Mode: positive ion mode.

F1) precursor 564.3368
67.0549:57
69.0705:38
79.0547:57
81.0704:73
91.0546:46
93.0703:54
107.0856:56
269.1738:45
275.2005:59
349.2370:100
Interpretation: Likely formula C27H46O11 ([M+NH4]+, ion C27H50NO11+). Confidence 0.96. Energy setting: 27.5.
Peak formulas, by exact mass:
  275.2005 C18H27O2+
  107.0856 C8H11+
  93.0703 C7H9+
  91.0546 C7H7+
  81.0704 C6H9+
  79.0547 C6H7+
  69.0705 C5H9+
  67.0549 C5H7+

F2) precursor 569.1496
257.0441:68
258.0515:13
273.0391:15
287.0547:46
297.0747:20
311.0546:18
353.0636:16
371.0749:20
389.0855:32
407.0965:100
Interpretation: Likely formula C25H28O15 ([M+H]+, ion C25H29O15+). Energy setting: 27.5.

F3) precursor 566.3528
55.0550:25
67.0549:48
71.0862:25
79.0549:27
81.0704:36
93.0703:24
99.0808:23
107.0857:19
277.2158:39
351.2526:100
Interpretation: Likely formula C27H48O11 ([M+NH4]+, ion C27H52NO11+). Confidence 0.92. Energy setting: 27.5.
Peak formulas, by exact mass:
  277.2158 C18H29O2+
  107.0857 C8H11+
  99.0808 C6H11O+
  93.0703 C7H9+
  81.0704 C6H9+
  79.0549 C6H7+
  71.0862 C5H11+
  67.0549 C5H7+
  55.0550 C4H7+

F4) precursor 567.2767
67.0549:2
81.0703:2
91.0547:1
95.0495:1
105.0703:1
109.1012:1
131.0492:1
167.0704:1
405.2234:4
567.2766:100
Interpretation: By mass alone: 109.1012 C8H13+, 105.0703 C8H9+, 95.0495 C6H7O+, 91.0547 C7H7+, 81.0703 C6H9+. Often a marker: 91.0547 (benzyl or tropylium); isomers are possible. Energy setting: 27.5.

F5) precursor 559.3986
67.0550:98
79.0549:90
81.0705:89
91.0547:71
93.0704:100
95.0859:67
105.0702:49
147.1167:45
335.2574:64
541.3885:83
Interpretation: Ion formula probably C34H55O6+. Confidence 0.81. Energy setting: 27.5.
Peak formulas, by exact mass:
  541.3885 C34H53O5+ loss of H2O
  147.1167 C11H15+
  105.0702 C8H9+
  95.0859 C7H11+
  93.0704 C7H9+
  91.0547 C7H7+
  81.0705 C6H9+
  79.0549 C6H7+
  67.0550 C5H7+

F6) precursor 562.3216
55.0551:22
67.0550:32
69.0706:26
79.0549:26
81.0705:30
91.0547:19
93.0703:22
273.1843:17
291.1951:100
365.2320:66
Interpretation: Likely formula C27H44O11 ([M+NH4]+, ion C27H48NO11+). Confidence 0.87. Energy setting: 27.5.
Peak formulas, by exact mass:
  365.2320 C21H33O5+
  291.1951 C18H27O3+
  273.1843 C18H25O2+
  93.0703 C7H9+
  91.0547 C7H7+
  81.0705 C6H9+
  79.0549 C6H7+
  69.0706 C5H9+
  67.0550 C5H7+
  55.0551 C4H7+

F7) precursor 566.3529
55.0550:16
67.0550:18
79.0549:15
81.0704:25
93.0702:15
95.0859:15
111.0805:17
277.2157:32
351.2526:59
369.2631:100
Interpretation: By mass alone: 111.0805 C7H11O+, 95.0859 C7H11+, 93.0702 C7H9+, 81.0704 C6H9+. Energy setting: 27.5.

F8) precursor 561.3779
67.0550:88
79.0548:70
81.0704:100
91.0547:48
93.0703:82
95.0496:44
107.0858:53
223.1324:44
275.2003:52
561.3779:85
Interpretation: Likely formula C33H52O7 ([M+H]+, ion C33H53O7+). Confidence 0.72. Energy setting: 27.5.
Peak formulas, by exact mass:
  561.3779 C33H53O7+ precursor
  275.2003 C18H27O2+
  223.1324 C13H19O3+
  107.0858 C8H11+
  95.0496 C6H7O+
  93.0703 C7H9+
  91.0547 C7H7+
  81.0704 C6H9+
  79.0548 C6H7+
  67.0550 C5H7+

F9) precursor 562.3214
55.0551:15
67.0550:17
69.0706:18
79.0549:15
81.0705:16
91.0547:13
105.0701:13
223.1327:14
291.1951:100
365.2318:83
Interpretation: Likely formula C27H44O11 ([M+NH4]+, ion C27H48NO11+). Confidence 0.87. Energy setting: 27.5.
Peak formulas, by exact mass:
  365.2318 C21H33O5+
  291.1951 C18H27O3+
  223.1327 C13H19O3+
  105.0701 C8H9+
  91.0547 C7H7+
  81.0705 C6H9+
  79.0549 C6H7+
  69.0706 C5H9+
  67.0550 C5H7+
  55.0551 C4H7+

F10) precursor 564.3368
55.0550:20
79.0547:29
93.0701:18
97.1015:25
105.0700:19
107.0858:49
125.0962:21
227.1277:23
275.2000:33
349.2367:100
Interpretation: Likely formula C27H46O11 ([M+NH4]+, ion C27H50NO11+). Confidence 0.96. Energy setting: 27.5.
Peak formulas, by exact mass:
  275.2000 C18H27O2+
  227.1277 C12H19O4+
  125.0962 C8H13O+
  107.0858 C8H11+
  105.0700 C8H9+
  97.1015 C7H13+
  93.0701 C7H9+
  79.0547 C6H7+
  55.0550 C4H7+

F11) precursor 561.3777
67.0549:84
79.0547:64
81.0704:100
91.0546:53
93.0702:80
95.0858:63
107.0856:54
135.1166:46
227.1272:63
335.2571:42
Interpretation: Likely formula C33H52O7 ([M+H]+, ion C33H53O7+). Confidence 0.76. Energy setting: 27.5.
Peak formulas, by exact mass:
  227.1272 C12H19O4+
  135.1166 C10H15+
  107.0856 C8H11+
  95.0858 C7H11+
  93.0702 C7H9+
  91.0546 C7H7+
  81.0704 C6H9+
  79.0547 C6H7+
  67.0549 C5H7+

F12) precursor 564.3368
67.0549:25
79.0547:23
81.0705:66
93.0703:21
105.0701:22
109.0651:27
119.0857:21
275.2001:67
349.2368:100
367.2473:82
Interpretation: Likely formula C27H46O11 ([M+NH4]+, ion C27H50NO11+). Confidence 0.96. Energy setting: 27.5.
Peak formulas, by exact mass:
  367.2473 C21H35O5+
  275.2001 C18H27O2+
  119.0857 C9H11+
  109.0651 C7H9O+
  105.0701 C8H9+
  93.0703 C7H9+
  81.0705 C6H9+
  79.0547 C6H7+
  67.0549 C5H7+

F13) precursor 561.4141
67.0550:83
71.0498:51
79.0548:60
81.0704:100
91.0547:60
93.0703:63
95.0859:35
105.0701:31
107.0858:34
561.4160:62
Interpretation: Ion formula probably C34H57O6+. Confidence 0.59. Energy setting: 27.5.
Peak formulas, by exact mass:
  561.4160 C34H57O6+ precursor
  107.0858 C8H11+
  105.0701 C8H9+
  95.0859 C7H11+
  93.0703 C7H9+
  91.0547 C7H7+
  81.0704 C6H9+
  79.0548 C6H7+
  71.0498 C4H7O+
  67.0550 C5H7+

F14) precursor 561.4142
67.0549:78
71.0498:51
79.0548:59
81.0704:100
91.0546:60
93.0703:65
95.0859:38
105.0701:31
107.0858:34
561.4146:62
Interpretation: Ion formula probably C34H57O6+. Confidence 0.59. Energy setting: 27.5.
Peak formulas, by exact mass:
  561.4146 C34H57O6+ precursor
  107.0858 C8H11+
  105.0701 C8H9+
  95.0859 C7H11+
  93.0703 C7H9+
  91.0546 C7H7+
  81.0704 C6H9+
  79.0548 C6H7+
  71.0498 C4H7O+
  67.0549 C5H7+

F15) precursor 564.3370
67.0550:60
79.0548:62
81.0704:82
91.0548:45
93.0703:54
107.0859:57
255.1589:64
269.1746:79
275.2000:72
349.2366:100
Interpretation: Likely formula C27H46O11 ([M+NH4]+, ion C27H50NO11+). Confidence 0.94. Energy setting: 27.5.
Peak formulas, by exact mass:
  275.2000 C18H27O2+
  269.1746 C15H25O4+
  255.1589 C14H23O4+
  107.0859 C8H11+
  93.0703 C7H9+
  91.0548 C7H7+
  81.0704 C6H9+
  79.0548 C6H7+
  67.0550 C5H7+

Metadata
Source given for the study: Bombax ceiba
Mass spectrometer: Q Exactive
Project: Reference metabolome of Bombax ceiba, several tissues, redundant spectra removed
